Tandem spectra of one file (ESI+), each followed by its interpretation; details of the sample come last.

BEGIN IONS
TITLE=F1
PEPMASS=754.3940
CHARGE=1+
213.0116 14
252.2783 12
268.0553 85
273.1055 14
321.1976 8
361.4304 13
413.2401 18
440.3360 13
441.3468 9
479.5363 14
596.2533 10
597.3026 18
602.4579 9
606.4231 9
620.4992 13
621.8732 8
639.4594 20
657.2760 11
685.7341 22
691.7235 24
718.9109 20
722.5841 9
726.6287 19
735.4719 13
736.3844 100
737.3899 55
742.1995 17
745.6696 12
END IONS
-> Mass differences fit H2O to 736.3844. Candidate ion formulas, none certain: C43H57NNaO9+ (score 0.15, explains 49%). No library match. tR 168 s.

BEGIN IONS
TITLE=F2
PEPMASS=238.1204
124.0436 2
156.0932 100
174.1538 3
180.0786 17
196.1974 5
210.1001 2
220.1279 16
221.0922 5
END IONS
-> Candidate ion formulas, none certain: C9H21NO4P+ (score 0.52, explains 40%). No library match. tR 295 s.

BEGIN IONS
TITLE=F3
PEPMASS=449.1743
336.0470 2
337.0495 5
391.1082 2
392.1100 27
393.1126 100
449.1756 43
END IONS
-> Mass differences fit C4H8 to 393.1126. Candidate ion formulas, none certain: C30H25O4+ (score 0.40, explains 63%); C22H29N2O6S+ (score 0.13, explains 69%). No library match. tR 509 s.

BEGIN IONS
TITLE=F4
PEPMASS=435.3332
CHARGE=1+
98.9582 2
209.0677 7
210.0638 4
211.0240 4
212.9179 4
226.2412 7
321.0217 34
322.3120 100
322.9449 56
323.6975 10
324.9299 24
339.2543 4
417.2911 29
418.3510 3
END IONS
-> Ion formula probably C24H43N4O3+. Another ion of the same compound would help confirm this. tR 217 s.

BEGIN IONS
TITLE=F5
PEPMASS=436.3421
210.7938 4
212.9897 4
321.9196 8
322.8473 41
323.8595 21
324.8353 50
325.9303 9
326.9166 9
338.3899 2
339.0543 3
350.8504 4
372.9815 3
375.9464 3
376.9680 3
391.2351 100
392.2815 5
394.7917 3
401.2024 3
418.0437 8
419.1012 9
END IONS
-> Ion formula probably C26H46NO4+. Much of the strong signal is not assigned to this ion. tR 15 s.

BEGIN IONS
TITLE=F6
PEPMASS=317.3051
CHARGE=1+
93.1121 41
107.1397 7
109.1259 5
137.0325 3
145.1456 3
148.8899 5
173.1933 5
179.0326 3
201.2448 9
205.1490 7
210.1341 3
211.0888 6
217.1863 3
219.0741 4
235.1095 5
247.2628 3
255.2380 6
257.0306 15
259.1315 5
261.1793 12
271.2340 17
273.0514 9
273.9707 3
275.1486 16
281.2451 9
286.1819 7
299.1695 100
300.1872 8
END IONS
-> Ion formula probably C19H41O3+. Much of the strong signal is not assigned to this ion. tR 1311 s.

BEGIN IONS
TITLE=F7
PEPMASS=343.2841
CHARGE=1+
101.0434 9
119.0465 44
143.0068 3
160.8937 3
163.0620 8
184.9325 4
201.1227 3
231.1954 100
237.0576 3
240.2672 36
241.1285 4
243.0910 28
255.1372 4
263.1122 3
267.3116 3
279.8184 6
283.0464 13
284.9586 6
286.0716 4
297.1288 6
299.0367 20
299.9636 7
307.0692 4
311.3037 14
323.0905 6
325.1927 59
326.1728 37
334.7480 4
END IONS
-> Ion formula probably C20H39O4+. Much of the strong signal is not assigned to this ion. tR 28 s.

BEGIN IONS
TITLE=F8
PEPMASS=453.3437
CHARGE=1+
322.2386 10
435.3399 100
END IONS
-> Ion formula C24H45N4O4+; adduct and structure open. This scan alone may not settle the call. tR 172 s.

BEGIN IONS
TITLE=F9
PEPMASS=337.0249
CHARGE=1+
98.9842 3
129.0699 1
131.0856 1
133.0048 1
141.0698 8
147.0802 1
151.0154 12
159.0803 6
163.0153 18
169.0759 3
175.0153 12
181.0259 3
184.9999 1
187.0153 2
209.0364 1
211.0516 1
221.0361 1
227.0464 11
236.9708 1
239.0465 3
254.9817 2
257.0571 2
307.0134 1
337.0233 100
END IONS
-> Reads as calcium adduct ion (CaC13H13O8+). tR 335 s.

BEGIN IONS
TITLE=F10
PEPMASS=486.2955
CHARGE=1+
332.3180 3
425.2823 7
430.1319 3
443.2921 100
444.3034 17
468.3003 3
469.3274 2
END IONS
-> Ion formula C23H46NNaO6P+; adduct and structure open. This scan alone may not settle the call. tR 1258 s.

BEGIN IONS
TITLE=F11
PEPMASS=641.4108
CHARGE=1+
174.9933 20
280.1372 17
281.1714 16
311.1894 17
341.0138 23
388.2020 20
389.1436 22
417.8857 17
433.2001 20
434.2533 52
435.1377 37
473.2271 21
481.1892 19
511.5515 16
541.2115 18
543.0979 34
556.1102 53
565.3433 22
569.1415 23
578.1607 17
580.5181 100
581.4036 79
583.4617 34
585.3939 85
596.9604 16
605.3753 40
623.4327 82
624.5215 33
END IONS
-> Ion formula probably C31H61O13+. Another ion of the same compound would help confirm this. tR 1226 s.

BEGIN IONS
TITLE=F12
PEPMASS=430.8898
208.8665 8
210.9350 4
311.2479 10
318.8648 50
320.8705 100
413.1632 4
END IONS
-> Likely inorganic or metal-containing ion. This scan alone may not settle the call. tR 1202 s.

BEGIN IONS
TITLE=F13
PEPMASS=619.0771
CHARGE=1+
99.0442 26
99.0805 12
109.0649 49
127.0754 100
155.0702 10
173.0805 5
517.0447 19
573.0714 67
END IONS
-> Mass differences fit CH2O2 to 573.0714. Candidate ion formulas, none certain: C23H23O20+ (score 0.88, explains 97%). The first would be C23H22O20 as [M+H]+. If C23H23O20+: fragment formulas: 573.0714 C22H21O18+, 517.0447 C19H17O17+, 173.0805 C8H13O4+, 155.0702 C8H11O3+, 127.0754 C7H11O2+, 109.0649 C7H9O+, 99.0805 C6H11O+, 99.0442 C5H7O2+. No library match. tR 1039 s.

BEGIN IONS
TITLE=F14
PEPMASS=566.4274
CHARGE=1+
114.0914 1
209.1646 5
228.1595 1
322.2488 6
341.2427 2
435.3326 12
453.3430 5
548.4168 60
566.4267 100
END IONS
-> [M+H]+ of C30H55N5O5; a weak lead is O=C1CCCCCNC(=O)CCCCCNC(=O)CCCCCNC(=O)CCCCCNC(=O)CCCCCN1 or something close to it. Class: Lactams. tR 172 s.
Peak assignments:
  566.4267 C30H56N5O5+ (precursor)
  548.4168 C30H54N5O4+
  453.3430 C24H45N4O4+
  435.3326 C24H43N4O3+
  322.2488 C18H32N3O2+
  209.1646 C12H21N2O+
Possible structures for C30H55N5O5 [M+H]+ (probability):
  0.38 O=C1CCCCCNC(=O)CCCCCNC(=O)CCCCCNC(=O)CCCCCNC(=O)CCCCCN1
  0.62 none of these

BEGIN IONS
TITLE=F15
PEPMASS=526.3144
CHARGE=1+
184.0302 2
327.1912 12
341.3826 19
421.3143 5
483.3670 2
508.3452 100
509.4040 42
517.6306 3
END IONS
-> Ion formula C24H49NO9P+; adduct and structure open. This scan alone may not settle the call. Much of the strong signal is not assigned to this ion. tR 1089 s.

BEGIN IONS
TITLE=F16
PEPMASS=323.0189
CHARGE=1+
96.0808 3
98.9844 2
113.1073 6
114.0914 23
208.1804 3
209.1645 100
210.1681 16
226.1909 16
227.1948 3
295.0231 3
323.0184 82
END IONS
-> Small ions: 114.0914 C6H12NO+, 113.1073 C6H13N2+. Formula: undetermined. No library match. tR 214 s.

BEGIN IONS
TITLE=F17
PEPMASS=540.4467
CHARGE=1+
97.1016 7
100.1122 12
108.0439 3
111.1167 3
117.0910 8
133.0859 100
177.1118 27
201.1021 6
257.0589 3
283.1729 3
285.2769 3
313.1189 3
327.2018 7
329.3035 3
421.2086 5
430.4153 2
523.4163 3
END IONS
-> [M+NH4]+ of C28H58O8; a weak lead is CCCCCCCCCCCCCCOCCOCCOCCOCCOCCOCCOCCO or something close to it. Class: Organooxygen compounds. tR 932 s.
Peak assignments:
  327.2018 C14H31O8+
  117.0910 C6H13O2+
  97.1016 C7H13+
Possible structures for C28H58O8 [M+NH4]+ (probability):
  0.32 CCCCCCCCCCCCCCOCCOCCOCCOCCOCCOCCOCCO
  0.68 none of these

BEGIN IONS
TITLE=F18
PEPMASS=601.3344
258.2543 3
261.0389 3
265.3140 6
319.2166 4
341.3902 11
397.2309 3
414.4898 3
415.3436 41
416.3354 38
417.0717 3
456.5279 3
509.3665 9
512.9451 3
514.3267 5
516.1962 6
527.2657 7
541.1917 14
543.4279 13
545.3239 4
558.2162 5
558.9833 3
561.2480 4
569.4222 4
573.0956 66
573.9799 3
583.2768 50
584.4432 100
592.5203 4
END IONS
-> Ion formula probably C27H54O12P+. Another ion of the same compound would help confirm this. Much of the strong signal is not assigned to this ion. tR 950 s.

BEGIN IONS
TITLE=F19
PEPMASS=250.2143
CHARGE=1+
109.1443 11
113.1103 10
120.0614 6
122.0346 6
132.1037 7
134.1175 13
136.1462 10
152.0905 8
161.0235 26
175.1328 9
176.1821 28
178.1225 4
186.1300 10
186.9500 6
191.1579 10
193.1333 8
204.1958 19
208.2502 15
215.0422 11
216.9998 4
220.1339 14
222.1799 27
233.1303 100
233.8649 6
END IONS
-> Small ions: 134.1175 C6H16NO2+. Formula: undetermined. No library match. tR 1006 s.

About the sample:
Organism or sample type: Homo sapiens
Acquired on: LTQ Orbitrap Velos
Run details: strain: Calu-3; treatment: pandemic H1N1 influenza virus (Cal04); time: 36 h; material: cultured lung cells, lipid extract; extract: MPLEx chloroform/methanol, organic phase (lipids); method: lipidomics LC-MS/MS, positive mode, C18 column, LTQ Orbitrap Velos
Title: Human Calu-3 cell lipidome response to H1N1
